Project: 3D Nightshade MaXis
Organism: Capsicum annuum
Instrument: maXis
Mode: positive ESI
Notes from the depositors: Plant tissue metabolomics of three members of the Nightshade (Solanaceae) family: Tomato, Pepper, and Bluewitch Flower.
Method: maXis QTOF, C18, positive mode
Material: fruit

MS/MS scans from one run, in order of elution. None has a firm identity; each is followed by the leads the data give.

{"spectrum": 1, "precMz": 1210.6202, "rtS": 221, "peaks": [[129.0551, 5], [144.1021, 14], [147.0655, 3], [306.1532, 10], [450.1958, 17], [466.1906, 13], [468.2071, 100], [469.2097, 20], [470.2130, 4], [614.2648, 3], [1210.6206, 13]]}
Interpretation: Tentative composition C57H96NO26+.
Assigned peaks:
- 129.0551 C6H9O3+
- 144.1021 C7H14NO2+
- 306.1532 C13H24NO7+
- 450.1958 C19H32NO11+
- 466.1906 C19H32NO12+
- 468.2071 C19H34NO12+
- 1210.6206 C57H96NO26+ precursor

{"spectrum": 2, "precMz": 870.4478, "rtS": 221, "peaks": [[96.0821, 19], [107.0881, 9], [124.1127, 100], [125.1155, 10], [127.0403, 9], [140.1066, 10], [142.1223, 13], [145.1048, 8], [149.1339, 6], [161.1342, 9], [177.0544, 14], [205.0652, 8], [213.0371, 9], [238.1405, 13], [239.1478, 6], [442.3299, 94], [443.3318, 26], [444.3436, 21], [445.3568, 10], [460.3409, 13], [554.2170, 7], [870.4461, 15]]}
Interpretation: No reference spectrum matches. Formula: undetermined. Low-mass fragments fit 124.1127 C8H14N+, 96.0821 C6H10N+.

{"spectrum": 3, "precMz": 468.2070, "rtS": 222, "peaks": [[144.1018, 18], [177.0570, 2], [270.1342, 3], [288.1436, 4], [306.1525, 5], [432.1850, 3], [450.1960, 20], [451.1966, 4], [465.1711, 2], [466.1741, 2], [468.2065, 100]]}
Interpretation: Tentative composition C19H34NO12+.
Assigned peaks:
- 144.1018 C7H14NO2+
- 270.1342 C13H20NO5+ (C6H14O7 lost)
- 288.1436 C13H22NO6+ (C6H12O6 lost)
- 306.1525 C13H24NO7+ (C6H10O5 lost)
- 432.1850 C19H30NO10+ (2 H2O lost)
- 450.1960 C19H32NO11+ (H2O lost)
- 468.2065 C19H34NO12+ precursor

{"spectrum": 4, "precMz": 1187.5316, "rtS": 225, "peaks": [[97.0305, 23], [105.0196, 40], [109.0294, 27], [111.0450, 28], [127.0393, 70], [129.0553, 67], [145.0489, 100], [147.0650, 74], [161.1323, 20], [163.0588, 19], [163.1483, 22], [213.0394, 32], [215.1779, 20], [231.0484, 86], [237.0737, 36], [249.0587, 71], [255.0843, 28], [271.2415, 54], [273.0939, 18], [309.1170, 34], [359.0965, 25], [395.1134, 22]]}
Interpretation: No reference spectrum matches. Formula: undetermined. Low-mass fragments fit 163.1483 C12H19+, 161.1323 C12H17+, 111.0450 C6H7O2+, 109.0294 C6H5O2+.

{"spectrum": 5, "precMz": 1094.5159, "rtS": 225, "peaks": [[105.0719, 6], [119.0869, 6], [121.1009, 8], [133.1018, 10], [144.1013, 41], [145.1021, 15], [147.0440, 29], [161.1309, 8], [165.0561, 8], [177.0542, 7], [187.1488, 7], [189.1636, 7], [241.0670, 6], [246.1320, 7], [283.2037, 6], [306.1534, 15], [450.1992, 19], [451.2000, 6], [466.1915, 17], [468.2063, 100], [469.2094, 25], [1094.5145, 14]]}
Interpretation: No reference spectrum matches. Formula: undetermined. Low-mass fragments fit 133.1018 C10H13+, 121.1009 C9H13+.

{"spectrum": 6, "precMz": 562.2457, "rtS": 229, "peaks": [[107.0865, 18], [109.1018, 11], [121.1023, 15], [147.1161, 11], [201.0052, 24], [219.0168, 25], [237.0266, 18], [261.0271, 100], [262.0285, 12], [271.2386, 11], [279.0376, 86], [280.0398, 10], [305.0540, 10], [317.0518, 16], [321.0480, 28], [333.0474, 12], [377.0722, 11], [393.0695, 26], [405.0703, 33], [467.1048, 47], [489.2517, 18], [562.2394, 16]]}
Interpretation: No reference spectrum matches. Formula: undetermined. Low-mass fragments fit 121.1023 C9H13+, 109.1018 C8H13+, 107.0865 C8H11+.

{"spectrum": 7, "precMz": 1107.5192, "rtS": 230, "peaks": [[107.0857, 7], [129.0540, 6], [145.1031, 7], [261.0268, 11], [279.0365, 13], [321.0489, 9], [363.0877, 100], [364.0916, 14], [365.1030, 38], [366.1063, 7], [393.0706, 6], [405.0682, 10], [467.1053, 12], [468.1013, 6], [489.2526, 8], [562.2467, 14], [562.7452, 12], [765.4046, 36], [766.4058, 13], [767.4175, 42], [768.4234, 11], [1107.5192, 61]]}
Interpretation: Tentatively Capsianoside ii, C=CC(C)(CCC=C(C)CCC=C(C)CCC=C(C)COC1OC(C)C(O)C(OC2OC(COC3OC(C)C(O)C(O)C3O)C(O)C(O)C2O)C1O)OC1OC(CO)C(O)C(O)C1OC1OC(CO)C(O)C(O)C1O or a related isomer (C50H84O25, [M+Na]+).
Chance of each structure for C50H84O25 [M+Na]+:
- 0.57 Capsianoside ii, C=CC(C)(CCC=C(C)CCC=C(C)CCC=C(C)COC1OC(C)C(O)C(OC2OC(COC3OC(C)C(O)C(O)C3O)C(O)C(O)C2O)C1O)OC1OC(CO)C(O)C(O)C1OC1OC(CO)C(O)C(O)C1O
- 0.05 C=CC(C)(CCC=C(C)CCC=C(C)CCC=C(C)COC1OC(COC2OC(C)C(O)C(O)C2O)C(OC2OC(C)C(O)C(O)C2O)C(O)C1O)OC1OC(CO)C(OC2OC(CO)C(O)C(O)C2O)C(O)C1O
- 0.05 C=CC(C)(CCC=C(C)CCC=C(C)CCC=C(C)COC1OC(COC2OC(C)C(O)C(O)C2O)C(OC2OC(C)C(O)C(O)C2O)C(O)C1O)OC1OC(CO)C(O)C(O)C1OC1OC(CO)C(O)C(O)C1O
- 0.33 not listed
Assigned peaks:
- 107.0857 C8H11+
- 129.0540 C6H9O3+
- 279.0365 C9H11O10+
- 1107.5192 C50H84NaO25+ precursor

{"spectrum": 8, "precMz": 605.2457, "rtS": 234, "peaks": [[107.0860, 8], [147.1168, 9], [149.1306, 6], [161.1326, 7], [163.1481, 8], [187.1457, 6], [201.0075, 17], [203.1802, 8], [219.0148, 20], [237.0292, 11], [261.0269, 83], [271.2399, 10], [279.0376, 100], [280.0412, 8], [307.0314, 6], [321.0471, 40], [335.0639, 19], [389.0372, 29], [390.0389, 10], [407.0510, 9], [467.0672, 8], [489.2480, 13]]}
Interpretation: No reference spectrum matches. Formula: undetermined. Low-mass fragments fit 163.1481 C12H19+, 161.1326 C12H17+, 147.1168 C11H15+, 107.0860 C8H11+.

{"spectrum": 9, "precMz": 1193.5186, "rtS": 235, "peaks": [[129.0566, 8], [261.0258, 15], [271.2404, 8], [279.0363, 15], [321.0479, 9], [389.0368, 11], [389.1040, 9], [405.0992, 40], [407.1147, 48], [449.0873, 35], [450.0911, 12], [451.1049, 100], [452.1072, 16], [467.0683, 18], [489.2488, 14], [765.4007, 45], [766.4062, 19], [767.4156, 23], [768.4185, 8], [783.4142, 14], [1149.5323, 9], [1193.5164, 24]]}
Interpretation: C53H86NaO28+; most likely C53H86O28 as [M+Na]+. No structure assigned. This ion alone may not settle the call.
Assigned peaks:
- 261.0258 C9H9O9+
- 279.0363 C9H11O10+
- 1149.5323 C52H86NaO26+ (CO2 lost)
- 1193.5164 C53H86NaO28+ precursor

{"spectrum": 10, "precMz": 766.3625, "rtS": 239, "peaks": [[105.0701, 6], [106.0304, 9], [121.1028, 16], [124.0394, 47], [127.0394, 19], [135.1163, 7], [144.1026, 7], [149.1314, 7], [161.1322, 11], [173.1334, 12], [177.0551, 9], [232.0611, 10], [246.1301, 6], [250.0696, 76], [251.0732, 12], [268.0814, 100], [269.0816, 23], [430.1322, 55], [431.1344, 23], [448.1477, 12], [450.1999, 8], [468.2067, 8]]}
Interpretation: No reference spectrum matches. Formula: undetermined. Low-mass fragments fit 173.1334 C13H17+, 161.1322 C12H17+, 144.1026 C7H14NO2+, 105.0701 C8H9+.

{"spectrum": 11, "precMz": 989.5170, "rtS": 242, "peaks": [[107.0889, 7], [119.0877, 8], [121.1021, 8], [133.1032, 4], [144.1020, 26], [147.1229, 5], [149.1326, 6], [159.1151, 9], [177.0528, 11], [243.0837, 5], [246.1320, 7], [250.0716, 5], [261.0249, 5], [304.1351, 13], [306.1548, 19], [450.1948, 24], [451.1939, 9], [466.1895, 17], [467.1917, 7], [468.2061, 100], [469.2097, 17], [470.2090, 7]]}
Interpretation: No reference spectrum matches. Formula: undetermined. Low-mass fragments fit 149.1326 C11H17+, 147.1229 C5H15N4O+, 121.1021 C9H13+.

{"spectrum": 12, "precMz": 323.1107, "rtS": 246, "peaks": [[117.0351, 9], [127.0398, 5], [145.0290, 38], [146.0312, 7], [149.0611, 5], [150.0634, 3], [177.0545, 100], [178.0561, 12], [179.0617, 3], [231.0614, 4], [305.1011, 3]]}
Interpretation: Tentatively COc1cc(C=CC(=O)OC2C(C)OC(O)C(O)C2O)ccc1O or a related isomer (C16H20O8, [M+H-H2O]+). Likely class: Cinnamic acids and derivatives. This scan alone may not settle the call.
Chance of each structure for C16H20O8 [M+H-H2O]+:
- 0.33 COc1cc(C=CC(=O)OC2C(C)OC(O)C(O)C2O)ccc1O
- 0.05 COc1cc(C=CC(=O)OC2C(O)C(C)OC(O)C2O)ccc1O
- 0.05 COc1cc(C=CC(=O)OC2C(O)OC(C)C(O)C2O)ccc1O
- 0.57 not listed
Assigned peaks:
- 127.0398 C6H7O3+ (C10H12O4 lost)
- 145.0290 C9H5O2+ (C7H14O5 lost)
- 177.0545 C10H9O3+ (C6H10O4 lost)

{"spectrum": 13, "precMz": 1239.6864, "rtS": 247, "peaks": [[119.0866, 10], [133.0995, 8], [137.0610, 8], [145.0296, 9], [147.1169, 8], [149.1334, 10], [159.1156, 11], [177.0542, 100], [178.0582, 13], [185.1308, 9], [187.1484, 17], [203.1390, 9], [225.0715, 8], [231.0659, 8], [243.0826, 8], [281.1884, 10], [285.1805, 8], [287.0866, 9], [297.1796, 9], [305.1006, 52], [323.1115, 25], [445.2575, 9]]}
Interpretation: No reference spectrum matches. Formula: undetermined. Low-mass fragments fit 149.1334 C11H17+, 147.1169 C11H15+, 119.0866 C9H11+.

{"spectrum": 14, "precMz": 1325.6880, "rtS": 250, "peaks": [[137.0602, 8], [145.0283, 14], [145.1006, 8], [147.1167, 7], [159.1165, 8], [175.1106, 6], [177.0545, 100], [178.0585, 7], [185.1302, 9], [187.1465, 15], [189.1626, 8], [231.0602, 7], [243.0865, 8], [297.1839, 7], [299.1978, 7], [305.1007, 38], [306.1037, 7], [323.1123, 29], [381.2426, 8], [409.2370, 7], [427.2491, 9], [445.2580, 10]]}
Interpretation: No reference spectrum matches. Formula: undetermined. Low-mass fragments fit 159.1165 C12H15+, 147.1167 C11H15+.

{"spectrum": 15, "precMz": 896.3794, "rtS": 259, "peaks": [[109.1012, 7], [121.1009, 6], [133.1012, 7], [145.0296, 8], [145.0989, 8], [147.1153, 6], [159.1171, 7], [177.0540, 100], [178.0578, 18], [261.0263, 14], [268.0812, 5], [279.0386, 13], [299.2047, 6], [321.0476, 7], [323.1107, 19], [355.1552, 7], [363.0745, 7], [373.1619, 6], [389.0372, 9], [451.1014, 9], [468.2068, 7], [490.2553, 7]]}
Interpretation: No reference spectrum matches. Formula: undetermined. Low-mass fragments fit 159.1171 C12H15+, 133.1012 C10H13+, 121.1009 C9H13+, 109.1012 C8H13+.
